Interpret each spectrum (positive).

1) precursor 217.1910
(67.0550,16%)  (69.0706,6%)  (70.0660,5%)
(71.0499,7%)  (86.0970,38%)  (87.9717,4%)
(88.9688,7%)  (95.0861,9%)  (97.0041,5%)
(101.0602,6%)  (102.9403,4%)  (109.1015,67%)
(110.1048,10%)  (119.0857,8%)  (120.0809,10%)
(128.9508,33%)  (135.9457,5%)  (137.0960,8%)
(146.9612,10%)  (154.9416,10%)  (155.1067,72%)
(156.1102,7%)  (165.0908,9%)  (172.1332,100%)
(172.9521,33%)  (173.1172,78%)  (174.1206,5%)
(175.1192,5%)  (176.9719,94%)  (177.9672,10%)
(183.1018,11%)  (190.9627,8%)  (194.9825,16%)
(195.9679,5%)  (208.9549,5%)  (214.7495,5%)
Composition C11H25N2O2+; not identified further. Another ion of the same compound would help confirm this. Some main peaks are unassigned, so the spectrum may be mixed. It comes off at 2.4 min.

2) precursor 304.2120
(84.0451,32%)  (86.0970,17%)  (88.0398,57%)
(90.9771,28%)  (99.0445,26%)(C5H7O2+)  (101.0601,24%)(C5H9O2+)
(102.0554,39%)  (116.0709,12%)  (123.0806,10%)(C8H11O+)
(125.0964,11%)(C8H13O+)  (129.1024,11%)  (130.0500,70%)
(130.0651,15%)  (132.0809,13%)  (143.1068,18%)(C8H15O2+)
(144.0811,30%)  (148.0605,100%)  (149.0960,25%)(C10H13O+)
(159.0916,58%)  (180.8880,15%)  (183.1016,10%)
(197.8910,43%)  (207.1379,58%)(C13H19O2+ (loss of C2H11NO3))  (208.8830,43%)
(223.8699,14%)  (225.1483,15%)(C13H21O3+ (loss of C2H9NO2))  (226.8933,45%)
(228.0972,22%)  (235.8699,22%)  (243.1592,17%)(C13H23O4+ (loss of C2H7NO))
(253.8805,92%)  (264.8730,21%)  (276.8972,18%)
(280.8673,10%)  (281.8763,10%)  (287.1385,35%)
Best ion formula, uncertain: C15H30NO5+. A better scan would help confirm this. (p = 0.80). It comes off at 2.3 min.

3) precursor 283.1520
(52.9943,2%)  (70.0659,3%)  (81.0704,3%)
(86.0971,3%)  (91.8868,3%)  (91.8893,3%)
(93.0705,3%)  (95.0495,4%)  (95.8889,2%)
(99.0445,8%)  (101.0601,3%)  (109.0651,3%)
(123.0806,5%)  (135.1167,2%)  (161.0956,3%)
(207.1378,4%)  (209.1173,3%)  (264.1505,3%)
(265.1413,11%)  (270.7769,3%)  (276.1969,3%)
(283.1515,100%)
Mass differences fit H2O to 265.1413. Small ions: 135.1167 C10H15+, 101.0601 C5H9O2+, 99.0445 C5H7O2+, 93.0705 C7H9+, 81.0704 C6H9+. It comes off at 2.3 min.

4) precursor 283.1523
(71.0500,2%)(C4H7O+)  (81.0705,2%)(C6H9+)  (89.0602,3%)(C4H9O2+)
(91.8868,2%)  (95.0496,3%)(C6H7O+)  (95.0861,2%)(C7H11+)
(99.0445,6%)(C5H7O2+)  (99.0808,2%)(C6H11O+)  (101.0603,2%)(C5H9O2+)
(107.0860,2%)(C8H11+)  (109.0652,3%)(C7H9O+)  (111.0808,2%)(C7H11O+)
(123.0808,2%)(C8H11O+)  (127.0757,2%)(C7H11O2+)  (133.0858,2%)(C6H13O3+)
(137.0959,2%)(C9H13O+)  (141.0908,2%)(C8H13O2+)  (141.9698,2%)
(145.1013,2%)(C11H13+)  (151.0757,2%)(C9H11O2+)  (153.0912,2%)(C9H13O2+)
(159.1168,2%)(C12H15+)  (165.0910,2%)(C10H13O2+)  (177.9132,2%)
(183.1022,2%)(C10H15O3+)  (189.0913,2%)  (195.0997,2%)(C9H16NaO3+ (loss of C4H8O2))
(207.1014,1%)  (223.1330,2%)(C13H19O3+ (loss of H5NaO2))  (225.1117,2%)
(246.1113,2%)  (247.1327,3%)  (260.0577,4%)
(265.1417,16%)(C13H22NaO4+ (loss of H2O))  (266.1456,2%)  (283.1515,100%)(precursor)
Likely formula C13H24O5 ([M+Na]+, ion C13H24NaO5+). A better scan would help confirm this. (p = 0.75). It comes off at 2.5 min.

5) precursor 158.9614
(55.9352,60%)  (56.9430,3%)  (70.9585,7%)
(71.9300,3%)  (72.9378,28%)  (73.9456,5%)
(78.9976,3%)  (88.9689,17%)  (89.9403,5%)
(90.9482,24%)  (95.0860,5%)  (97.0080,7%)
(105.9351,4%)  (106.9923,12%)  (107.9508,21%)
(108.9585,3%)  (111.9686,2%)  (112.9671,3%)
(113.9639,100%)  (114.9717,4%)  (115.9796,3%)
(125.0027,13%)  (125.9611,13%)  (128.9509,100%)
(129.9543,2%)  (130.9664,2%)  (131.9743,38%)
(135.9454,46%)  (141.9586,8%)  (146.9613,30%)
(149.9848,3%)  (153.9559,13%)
Likely inorganic or metal-containing ion. (p = 0.80). It comes off at 2.3 min.

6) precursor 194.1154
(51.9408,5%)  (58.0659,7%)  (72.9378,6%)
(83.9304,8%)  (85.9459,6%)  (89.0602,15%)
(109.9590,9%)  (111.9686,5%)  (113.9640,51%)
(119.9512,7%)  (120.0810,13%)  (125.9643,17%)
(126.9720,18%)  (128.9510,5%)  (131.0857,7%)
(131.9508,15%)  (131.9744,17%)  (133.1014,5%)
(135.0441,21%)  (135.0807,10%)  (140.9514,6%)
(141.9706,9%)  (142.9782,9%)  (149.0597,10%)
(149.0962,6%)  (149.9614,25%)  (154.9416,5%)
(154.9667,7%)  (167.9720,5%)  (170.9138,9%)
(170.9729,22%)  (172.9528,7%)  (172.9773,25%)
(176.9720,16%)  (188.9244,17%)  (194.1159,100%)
Likely inorganic or metal-containing ion. A better scan would help confirm this. (p = 0.78). It comes off at 2.4 min.

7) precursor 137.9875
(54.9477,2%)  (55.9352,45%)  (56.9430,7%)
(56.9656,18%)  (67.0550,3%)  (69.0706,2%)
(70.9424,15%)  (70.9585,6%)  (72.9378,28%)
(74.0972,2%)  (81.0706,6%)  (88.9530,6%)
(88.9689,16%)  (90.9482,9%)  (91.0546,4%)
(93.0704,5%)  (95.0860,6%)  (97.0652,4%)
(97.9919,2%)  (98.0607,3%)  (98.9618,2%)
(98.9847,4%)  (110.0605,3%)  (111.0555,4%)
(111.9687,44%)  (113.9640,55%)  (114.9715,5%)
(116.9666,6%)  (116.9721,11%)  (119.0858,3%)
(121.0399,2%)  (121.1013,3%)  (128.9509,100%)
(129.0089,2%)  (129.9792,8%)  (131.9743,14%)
Likely inorganic or metal-containing ion. (p = 0.80). It comes off at 2.4 min.

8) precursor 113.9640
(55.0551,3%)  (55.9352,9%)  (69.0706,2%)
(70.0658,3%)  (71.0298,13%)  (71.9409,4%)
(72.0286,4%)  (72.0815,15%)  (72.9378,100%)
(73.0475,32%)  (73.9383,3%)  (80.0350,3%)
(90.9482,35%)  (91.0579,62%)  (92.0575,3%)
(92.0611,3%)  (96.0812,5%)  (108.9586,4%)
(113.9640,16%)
Likely iron adduct ion: FeC2H4NO+. (p = 0.97). It comes off at 2.4 min.

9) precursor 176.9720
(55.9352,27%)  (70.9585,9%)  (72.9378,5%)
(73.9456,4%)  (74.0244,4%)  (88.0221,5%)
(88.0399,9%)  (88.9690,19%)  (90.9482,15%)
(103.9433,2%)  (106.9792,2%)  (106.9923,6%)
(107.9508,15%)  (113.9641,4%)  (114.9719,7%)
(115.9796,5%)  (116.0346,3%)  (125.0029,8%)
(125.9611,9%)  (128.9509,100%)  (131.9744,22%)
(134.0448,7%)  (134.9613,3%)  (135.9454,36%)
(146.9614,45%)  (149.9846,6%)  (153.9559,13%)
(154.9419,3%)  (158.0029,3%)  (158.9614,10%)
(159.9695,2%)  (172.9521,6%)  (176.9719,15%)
Likely inorganic or metal-containing ion. (p = 0.80). It comes off at 2.3 min.

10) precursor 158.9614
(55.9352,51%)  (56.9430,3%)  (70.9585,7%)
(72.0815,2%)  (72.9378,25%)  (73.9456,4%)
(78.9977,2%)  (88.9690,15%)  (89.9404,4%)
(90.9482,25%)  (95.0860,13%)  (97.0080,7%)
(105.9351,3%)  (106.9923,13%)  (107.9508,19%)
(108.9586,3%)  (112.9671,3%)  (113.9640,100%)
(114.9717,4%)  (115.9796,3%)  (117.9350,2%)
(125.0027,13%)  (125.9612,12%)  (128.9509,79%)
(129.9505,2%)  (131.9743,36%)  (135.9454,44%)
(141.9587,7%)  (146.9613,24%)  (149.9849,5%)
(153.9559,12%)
Likely inorganic or metal-containing ion. (p = 0.80). It comes off at 2.5 min.

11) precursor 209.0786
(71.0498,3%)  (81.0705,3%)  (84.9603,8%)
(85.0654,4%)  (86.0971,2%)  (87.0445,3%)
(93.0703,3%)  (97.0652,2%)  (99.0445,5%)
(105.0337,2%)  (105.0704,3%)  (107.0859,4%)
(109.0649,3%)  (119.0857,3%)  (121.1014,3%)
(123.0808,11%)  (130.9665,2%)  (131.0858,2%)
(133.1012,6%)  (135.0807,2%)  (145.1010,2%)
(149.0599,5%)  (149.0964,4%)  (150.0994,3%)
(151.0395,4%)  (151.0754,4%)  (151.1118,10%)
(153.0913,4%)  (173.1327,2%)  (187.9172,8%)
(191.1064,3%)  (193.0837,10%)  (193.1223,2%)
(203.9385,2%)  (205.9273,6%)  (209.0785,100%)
Small ions: 153.0913 C9H13O2+, 123.0808 C8H11O+, 109.0649 C7H9O+, 107.0859 C8H11+, 99.0445 C5H7O2+, 97.0652 C6H9O+, 93.0703 C7H9+, 87.0445 C4H7O2+, 85.0654 C5H9O+, 81.0705 C6H9+. It comes off at 2.4 min.

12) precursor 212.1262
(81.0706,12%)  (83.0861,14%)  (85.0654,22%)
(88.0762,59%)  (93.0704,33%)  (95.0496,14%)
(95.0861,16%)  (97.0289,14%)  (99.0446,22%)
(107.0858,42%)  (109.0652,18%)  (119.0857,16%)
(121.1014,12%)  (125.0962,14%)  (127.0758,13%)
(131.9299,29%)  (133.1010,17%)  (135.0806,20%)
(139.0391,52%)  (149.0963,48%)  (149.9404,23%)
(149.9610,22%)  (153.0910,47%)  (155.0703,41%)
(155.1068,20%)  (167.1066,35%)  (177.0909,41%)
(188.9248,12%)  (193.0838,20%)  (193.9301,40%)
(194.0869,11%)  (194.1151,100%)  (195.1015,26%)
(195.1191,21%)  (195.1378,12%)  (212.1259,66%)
Mass differences fit H2O to 194.1151. Small ions: 155.0703 C8H11O3+, 88.0762 C4H10NO+, 85.0654 C5H9O+, 83.0861 C6H11+. It comes off at 2.4 min.

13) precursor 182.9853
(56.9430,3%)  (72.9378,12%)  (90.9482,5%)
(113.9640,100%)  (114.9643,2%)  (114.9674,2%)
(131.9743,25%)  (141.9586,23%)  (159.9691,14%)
Likely inorganic or metal-containing ion. (p = 0.80). It comes off at 2.4 min.

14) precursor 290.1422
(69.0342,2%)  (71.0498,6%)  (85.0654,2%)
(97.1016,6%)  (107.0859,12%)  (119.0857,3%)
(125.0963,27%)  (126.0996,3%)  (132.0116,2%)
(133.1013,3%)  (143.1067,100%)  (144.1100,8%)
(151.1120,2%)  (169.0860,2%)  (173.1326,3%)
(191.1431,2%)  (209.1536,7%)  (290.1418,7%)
Formula candidates: C13H24NO4S+, score 0.76. If right, neutral C13H23NO4S, [M+H]+. Under C13H24NO4S+: peaks explained: 209.1536 C13H21O2+, 143.1067 C8H15O2+, 125.0963 C8H13O+, 107.0859 C8H11+, 97.1016 C7H13+, 71.0498 C4H7O+. It comes off at 2.5 min.

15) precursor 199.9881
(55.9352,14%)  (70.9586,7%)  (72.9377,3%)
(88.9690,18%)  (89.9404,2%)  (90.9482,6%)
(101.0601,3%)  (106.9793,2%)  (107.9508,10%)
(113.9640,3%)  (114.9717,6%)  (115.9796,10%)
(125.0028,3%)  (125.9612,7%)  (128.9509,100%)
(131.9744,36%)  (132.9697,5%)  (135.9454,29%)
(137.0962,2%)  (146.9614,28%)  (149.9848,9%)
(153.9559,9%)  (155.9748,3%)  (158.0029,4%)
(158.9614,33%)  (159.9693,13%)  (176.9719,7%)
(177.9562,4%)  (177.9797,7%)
Likely inorganic or metal-containing ion. (p = 0.80). It comes off at 2.4 min.

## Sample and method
Organism or sample type: Homo sapiens
Mass spectrometer: Q Exactive
Study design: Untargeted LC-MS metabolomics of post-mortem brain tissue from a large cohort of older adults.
Material: brain tissue
Data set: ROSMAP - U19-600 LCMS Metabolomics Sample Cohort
Keywords: brain
Repository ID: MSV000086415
